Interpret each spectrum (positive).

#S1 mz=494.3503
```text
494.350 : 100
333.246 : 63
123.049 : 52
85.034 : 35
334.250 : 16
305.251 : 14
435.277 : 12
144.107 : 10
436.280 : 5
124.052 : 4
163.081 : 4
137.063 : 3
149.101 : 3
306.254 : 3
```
Tentative composition C28H48NO6+. This scan alone may not settle the call. Observed at 340 s.

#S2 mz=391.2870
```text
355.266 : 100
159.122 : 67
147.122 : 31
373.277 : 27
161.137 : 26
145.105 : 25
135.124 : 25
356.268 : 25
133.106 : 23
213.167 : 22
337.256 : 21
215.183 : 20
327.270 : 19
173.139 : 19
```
The ion is C24H39O4+. This scan alone may not settle the call. Much of the strong signal is not assigned to this ion. Observed at 341 s.

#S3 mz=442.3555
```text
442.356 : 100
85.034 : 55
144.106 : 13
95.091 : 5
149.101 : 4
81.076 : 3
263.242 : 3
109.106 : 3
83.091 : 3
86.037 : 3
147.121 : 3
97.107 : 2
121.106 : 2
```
Tentative composition C25H48NO5+. Observed at 342 s.

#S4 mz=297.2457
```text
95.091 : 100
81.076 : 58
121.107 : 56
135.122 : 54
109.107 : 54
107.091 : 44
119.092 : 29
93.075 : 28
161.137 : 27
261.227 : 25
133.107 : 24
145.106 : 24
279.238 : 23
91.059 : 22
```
Tentative composition C18H33O3+. Much of the strong signal is not assigned to this ion. Observed at 343 s.

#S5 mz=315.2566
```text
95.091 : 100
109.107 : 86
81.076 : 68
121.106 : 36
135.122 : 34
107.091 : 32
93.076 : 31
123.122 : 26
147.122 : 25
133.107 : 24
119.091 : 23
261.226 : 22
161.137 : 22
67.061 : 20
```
Likely formula C18H34O4 ([M+H]+, ion C18H35O4+). Much of the strong signal is not assigned to this ion. Observed at 344 s.

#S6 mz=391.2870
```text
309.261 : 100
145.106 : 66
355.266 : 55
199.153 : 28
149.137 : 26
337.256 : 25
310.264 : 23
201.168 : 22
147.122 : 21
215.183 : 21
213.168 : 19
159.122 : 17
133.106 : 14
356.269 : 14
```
The ion is C24H39O4+. This scan alone may not settle the call. Much of the strong signal is not assigned to this ion. Observed at 350 s.

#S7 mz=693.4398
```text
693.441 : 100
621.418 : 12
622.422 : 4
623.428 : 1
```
Likely formula C33H66O13 ([M+Na]+, ion C33H66NaO13+). This ion alone may not settle the call. Observed at 362 s.
Annotated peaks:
  621.418: C30H62NaO11+ loss of C3H4O2
  693.441: precursor

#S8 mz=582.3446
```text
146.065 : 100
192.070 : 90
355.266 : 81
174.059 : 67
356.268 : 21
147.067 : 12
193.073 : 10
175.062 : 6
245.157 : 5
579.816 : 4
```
The ion is C34H48NO7+. This scan alone may not settle the call. Observed at 377 s.

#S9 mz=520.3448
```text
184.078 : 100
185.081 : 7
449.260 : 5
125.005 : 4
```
Likely formula C26H50NO7P ([M+H]+, ion C26H51NO7P+). This scan alone may not settle the call. Observed at 381 s.
Annotated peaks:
  184.078: C12H10NO+

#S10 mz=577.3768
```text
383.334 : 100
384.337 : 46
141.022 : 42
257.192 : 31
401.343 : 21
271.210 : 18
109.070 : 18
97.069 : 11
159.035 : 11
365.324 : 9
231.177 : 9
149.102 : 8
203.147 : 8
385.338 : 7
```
Likely formula C33H52O8 ([M+H]+, ion C33H53O8+). Likely class: Steroids and steroid derivatives. Observed at 393 s.
Annotated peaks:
  231.177: C16H23O+
  257.192: C18H25O+
  365.324: C27H41+
  383.334: C27H43O+ loss of C6H10O7
  401.343: C27H45O2+ loss of C6H8O6

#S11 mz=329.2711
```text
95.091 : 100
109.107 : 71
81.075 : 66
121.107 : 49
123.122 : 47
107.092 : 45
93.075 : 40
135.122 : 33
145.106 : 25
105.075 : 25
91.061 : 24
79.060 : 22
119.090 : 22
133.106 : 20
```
The ion is C19H37O4+. Much of the strong signal is not assigned to this ion. Observed at 396 s.

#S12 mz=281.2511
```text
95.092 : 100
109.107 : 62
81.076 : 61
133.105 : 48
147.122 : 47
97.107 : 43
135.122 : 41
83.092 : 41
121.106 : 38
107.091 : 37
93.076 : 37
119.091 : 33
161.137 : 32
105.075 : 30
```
The ion is C18H33O2+. Much of the strong signal is not assigned to this ion. Observed at 406 s.

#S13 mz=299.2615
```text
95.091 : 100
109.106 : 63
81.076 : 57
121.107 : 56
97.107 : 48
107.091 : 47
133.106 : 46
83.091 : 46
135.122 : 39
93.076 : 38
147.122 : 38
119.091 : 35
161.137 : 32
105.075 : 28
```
Tentative composition C18H35O3+. This scan alone may not settle the call. Much of the strong signal is not assigned to this ion. Observed at 406 s.

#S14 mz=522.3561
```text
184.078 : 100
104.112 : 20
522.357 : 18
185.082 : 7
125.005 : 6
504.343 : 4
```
The ion is C26H53NO7P+. Likely class: Glycerophospholipids. This scan alone may not settle the call. Observed at 409 s.
Annotated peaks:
  184.078: C12H10NO+
  522.357: precursor

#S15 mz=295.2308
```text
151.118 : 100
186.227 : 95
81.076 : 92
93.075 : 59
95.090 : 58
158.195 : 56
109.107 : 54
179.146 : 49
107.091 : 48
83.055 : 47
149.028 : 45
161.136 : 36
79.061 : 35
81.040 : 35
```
Tentative composition C18H31O3+. This scan alone may not settle the call. Much of the strong signal is not assigned to this ion. Observed at 410 s.

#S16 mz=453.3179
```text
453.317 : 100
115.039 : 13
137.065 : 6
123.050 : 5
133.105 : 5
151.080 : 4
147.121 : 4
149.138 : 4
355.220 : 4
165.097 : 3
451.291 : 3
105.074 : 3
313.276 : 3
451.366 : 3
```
Tentative composition C24H46NaO6+. This scan alone may not settle the call. Observed at 416 s.

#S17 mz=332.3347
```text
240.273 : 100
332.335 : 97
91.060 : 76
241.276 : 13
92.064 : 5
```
Tentative composition C23H42N+. This scan alone may not settle the call. Much of the strong signal is not assigned to this ion. Observed at 419 s.

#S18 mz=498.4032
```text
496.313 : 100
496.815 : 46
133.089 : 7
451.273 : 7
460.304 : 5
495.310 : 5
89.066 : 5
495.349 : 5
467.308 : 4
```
Likely formula C25H52O8 ([M+NH4]+, ion C25H56NO8+). Much of the strong signal is not assigned to this ion. Observed at 428 s.

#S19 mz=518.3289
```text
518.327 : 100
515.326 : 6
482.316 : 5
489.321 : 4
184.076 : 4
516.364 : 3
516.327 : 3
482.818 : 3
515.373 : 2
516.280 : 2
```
Tentative composition C26H49NO7P+. This scan alone may not settle the call. Observed at 429 s.

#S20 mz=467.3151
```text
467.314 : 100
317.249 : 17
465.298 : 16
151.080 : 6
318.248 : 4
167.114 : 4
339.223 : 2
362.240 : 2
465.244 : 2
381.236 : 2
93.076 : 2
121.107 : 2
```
Tentative composition C28H44NaO4+. This scan alone may not settle the call. Observed at 436 s.

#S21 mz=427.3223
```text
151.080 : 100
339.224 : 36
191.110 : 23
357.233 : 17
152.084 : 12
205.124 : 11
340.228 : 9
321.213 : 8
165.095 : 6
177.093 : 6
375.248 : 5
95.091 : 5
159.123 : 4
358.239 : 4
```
Tentative composition C28H43O3+. Much of the strong signal is not assigned to this ion. Observed at 436 s.

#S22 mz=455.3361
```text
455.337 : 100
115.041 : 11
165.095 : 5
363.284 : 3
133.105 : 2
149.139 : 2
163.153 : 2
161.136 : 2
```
The ion is C24H48NaO6+. This scan alone may not settle the call. Observed at 439 s.

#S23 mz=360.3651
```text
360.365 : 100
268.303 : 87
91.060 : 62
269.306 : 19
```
[M]+ of C25H46N; probably Cetalkonium, CCCCCCCCCCCCCCCC[N+](C)(C)Cc1ccccc1 or a near isomer. Observed at 454 s.
Annotated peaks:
  268.303: C18H38N+ loss of C7H8
  360.365: precursor
Structure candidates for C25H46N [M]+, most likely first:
  0.77 Cetalkonium, CCCCCCCCCCCCCCCC[N+](C)(C)Cc1ccccc1
  0.23 something else

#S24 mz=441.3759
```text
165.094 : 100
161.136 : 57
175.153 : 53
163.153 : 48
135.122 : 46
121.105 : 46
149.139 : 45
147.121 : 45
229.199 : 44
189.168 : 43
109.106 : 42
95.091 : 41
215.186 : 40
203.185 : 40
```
The ion is C30H49O2+. Much of the strong signal is not assigned to this ion. Observed at 456 s.

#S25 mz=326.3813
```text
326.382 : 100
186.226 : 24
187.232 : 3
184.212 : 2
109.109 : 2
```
Tentative composition C22H48N+. This scan alone may not settle the call. Observed at 472 s.

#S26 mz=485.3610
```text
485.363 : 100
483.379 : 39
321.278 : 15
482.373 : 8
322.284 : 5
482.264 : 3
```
Tentative composition C29H50NaO4+. This ion alone may not settle the call. Observed at 485 s.

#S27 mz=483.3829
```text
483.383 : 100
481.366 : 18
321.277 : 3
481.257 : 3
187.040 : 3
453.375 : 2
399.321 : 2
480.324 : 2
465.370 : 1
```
Tentative composition C30H52NaO3+. This scan alone may not settle the call. Observed at 489 s.

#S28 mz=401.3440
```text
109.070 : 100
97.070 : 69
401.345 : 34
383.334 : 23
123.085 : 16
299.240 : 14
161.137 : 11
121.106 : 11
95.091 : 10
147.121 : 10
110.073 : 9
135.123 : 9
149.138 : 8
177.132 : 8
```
Likely formula C27H44O2 ([M+H]+, ion C27H45O2+). Much of the strong signal is not assigned to this ion. Observed at 490 s.

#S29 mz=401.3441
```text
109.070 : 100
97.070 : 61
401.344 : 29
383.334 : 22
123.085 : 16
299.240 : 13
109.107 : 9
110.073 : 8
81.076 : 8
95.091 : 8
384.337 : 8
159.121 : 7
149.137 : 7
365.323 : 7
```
Likely formula C27H44O2 ([M+H]+, ion C27H45O2+). Much of the strong signal is not assigned to this ion. Observed at 492 s.

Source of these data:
Organism: Mus musculus
Mass spectrometer: impact
Study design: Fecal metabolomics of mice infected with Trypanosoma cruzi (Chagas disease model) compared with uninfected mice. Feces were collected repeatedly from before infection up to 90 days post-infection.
Extract: 50% methanol
Infection phase: post
Time: day 24 post-infection
Treatment: uninfected control
Health: healthy
Material: feces
Method: LC-MS C18 positive ESI, maXis Impact
Latitude and longitude as deposited: 32.84 N, 117.26 W
